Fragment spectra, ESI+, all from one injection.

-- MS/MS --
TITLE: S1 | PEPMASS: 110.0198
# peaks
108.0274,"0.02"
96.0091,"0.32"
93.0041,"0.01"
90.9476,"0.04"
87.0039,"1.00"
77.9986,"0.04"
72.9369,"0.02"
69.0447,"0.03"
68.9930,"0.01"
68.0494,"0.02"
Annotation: Likely magnesium adduct ion: MgC2H4N3O+. (p = 0.92). RT = 15.7 min

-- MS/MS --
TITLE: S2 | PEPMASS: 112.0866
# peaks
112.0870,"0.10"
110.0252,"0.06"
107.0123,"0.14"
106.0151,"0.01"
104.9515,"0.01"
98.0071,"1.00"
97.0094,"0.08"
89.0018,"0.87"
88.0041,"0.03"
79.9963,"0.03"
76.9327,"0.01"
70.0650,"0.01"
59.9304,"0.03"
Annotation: Likely formula C5H9N3 ([M+H]+, ion C5H10N3+). Some main peaks are unassigned, so the spectrum may be mixed. RT = 15.6 min

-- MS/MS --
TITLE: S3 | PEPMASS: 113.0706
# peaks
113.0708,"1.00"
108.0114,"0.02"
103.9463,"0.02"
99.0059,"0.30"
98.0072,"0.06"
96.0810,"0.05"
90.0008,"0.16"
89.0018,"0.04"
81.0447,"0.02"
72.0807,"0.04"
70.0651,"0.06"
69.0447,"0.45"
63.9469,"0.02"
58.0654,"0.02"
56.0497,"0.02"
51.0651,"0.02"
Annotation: Likely formula C5H8N2O ([M+H]+, ion C5H9N2O+). RT = 16.3 min

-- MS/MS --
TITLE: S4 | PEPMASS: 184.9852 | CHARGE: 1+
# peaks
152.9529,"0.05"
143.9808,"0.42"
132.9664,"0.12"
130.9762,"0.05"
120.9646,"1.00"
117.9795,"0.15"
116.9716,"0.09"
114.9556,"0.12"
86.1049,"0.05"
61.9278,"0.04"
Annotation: Reads as inorganic or metal-containing ion. (p = 0.80). RT = 16.6 min

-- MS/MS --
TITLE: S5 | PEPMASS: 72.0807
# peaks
72.0807,"1.00" (C4H10N+ (precursor))
57.0575,"0.10"
55.2440,"0.02"
55.0545,"0.23" (C4H7+)
52.9821,"0.02"
50.4735,"0.02"
Annotation: Likely formula C4H9N ([M+H]+, ion C4H10N+). (p = 0.96). RT = 15.5 min.
Possible structures for C4H9N [M+H]+ (probability): 0.16 Pyrrolidine, C1CCNC1; 0.04 N-methylprop-1-en-2-amine, C=C(C)NC; 0.80 none of these

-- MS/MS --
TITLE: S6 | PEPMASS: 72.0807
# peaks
72.0807,"1.00" (C4H10N+ (precursor))
58.7810,"0.03"
57.0575,"0.10"
55.0545,"0.23" (C4H7+)
Annotation: Likely formula C4H9N ([M+H]+, ion C4H10N+). (p = 0.92). RT = 16.3 min.
Possible structures (probability): 0.38 Pyrrolidine, C1CCNC1 as [M+H]+; 0.05 1-amino-2-methylpropan-2-ol, CC(C)(O)CN as [M+H-H2O]+; 0.57 none of these

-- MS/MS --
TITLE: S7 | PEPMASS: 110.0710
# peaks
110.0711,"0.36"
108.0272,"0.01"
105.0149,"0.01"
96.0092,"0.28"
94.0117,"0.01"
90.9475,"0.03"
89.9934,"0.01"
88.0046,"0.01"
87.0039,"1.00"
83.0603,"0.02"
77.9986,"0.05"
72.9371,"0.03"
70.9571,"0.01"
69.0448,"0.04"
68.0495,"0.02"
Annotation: Best ion formula, uncertain: C5H8N3+. This scan alone may not settle the call. Some main peaks are unassigned, so the spectrum may be mixed. RT = 15.7 min

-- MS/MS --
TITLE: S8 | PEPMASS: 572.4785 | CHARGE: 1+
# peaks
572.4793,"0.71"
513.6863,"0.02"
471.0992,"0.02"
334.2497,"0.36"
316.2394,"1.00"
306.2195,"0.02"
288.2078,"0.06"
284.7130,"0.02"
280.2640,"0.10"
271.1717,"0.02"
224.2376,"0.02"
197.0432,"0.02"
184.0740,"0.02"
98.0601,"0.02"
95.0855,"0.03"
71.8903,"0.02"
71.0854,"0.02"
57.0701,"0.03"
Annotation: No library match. Tentative formulas, best first: C33H67NO4P+ (score 0.46, explains 77%). RT = 16.5 min

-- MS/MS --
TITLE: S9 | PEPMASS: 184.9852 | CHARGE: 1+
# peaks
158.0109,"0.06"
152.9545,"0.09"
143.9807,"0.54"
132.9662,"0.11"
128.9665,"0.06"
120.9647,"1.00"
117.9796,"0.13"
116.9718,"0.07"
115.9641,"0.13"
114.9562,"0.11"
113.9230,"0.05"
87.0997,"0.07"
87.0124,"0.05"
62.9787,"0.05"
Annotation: Reads as inorganic or metal-containing ion. (p = 0.80). RT = 15.6 min

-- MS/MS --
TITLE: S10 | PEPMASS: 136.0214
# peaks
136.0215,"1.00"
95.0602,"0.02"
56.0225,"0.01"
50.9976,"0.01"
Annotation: Best ion formula, uncertain: C7H6NS+. RT = 15.6 min

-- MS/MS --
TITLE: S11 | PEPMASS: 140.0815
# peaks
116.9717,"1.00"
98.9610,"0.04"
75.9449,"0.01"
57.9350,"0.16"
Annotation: Likely formula C6H9N3O ([M+H]+, ion C6H10N3O+). Some main peaks are unassigned, so the spectrum may be mixed. RT = 15.5 min

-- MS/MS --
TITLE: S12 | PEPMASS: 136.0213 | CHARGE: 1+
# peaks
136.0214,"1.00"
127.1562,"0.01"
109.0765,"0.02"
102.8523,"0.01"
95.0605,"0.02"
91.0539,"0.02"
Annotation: Best ion formula, uncertain: C7H6NS+. RT = 16.3 min

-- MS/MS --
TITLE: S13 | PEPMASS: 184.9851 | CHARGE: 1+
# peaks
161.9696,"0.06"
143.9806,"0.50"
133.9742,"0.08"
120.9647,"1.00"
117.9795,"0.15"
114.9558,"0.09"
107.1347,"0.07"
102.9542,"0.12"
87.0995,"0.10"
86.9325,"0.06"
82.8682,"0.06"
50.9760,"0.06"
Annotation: Reads as inorganic or metal-containing ion. (p = 0.80). RT = 16.0 min

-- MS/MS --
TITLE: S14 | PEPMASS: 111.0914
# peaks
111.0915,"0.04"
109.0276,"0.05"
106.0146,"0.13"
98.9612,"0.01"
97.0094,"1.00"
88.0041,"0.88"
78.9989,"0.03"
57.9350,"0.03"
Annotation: Best ion formula, uncertain: C6H11N2+. May be an in-source fragment. Some main peaks are unassigned, so the spectrum may be mixed. RT = 16.4 min

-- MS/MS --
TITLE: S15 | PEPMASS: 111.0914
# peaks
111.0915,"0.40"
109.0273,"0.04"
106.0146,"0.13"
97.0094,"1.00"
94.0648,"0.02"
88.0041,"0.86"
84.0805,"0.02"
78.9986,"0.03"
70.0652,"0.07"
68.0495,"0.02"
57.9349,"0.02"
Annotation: Best ion formula, uncertain: C6H11N2+. May be an in-source fragment. Some main peaks are unassigned, so the spectrum may be mixed. RT = 15.9 min

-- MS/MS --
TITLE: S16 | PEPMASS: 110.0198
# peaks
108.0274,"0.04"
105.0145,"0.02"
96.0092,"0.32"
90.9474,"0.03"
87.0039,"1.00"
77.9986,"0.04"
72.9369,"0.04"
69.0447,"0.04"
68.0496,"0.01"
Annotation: Likely magnesium adduct ion: MgC2H4N3O+. (p = 0.92). RT = 16.7 min

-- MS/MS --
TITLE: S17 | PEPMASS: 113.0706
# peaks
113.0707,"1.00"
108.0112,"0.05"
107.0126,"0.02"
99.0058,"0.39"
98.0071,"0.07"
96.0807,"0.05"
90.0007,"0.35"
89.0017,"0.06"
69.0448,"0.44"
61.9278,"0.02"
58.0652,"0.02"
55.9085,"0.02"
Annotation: Likely formula C5H8N2O ([M+H]+, ion C5H9N2O+). RT = 15.4 min

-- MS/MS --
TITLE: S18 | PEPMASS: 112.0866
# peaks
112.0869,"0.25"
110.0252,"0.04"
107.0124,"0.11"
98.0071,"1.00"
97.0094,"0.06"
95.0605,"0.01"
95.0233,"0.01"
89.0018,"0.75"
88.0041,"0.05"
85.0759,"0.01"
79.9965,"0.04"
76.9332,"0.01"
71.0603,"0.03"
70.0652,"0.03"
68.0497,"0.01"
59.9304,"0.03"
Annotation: Likely formula C5H9N3 ([M+H]+, ion C5H10N3+). Some main peaks are unassigned, so the spectrum may be mixed. RT = 16.1 min

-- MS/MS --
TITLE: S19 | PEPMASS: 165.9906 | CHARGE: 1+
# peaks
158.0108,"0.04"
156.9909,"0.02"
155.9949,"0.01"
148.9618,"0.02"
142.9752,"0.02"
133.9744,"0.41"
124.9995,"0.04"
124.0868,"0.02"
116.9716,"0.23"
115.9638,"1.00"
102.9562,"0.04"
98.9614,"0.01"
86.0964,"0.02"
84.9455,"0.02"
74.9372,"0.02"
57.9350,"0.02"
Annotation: Reads as inorganic or metal-containing ion. (p = 0.80). RT = 15.9 min

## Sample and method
Species: Homo sapiens
Sample metadata: extract: wet; material: stool; treatment: vegan diet; method: LC-MS/MS positive, data-dependent MS2 setting IE2
Study: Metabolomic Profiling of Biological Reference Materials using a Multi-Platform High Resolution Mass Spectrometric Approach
Keywords: Metabolomics, Biofluid
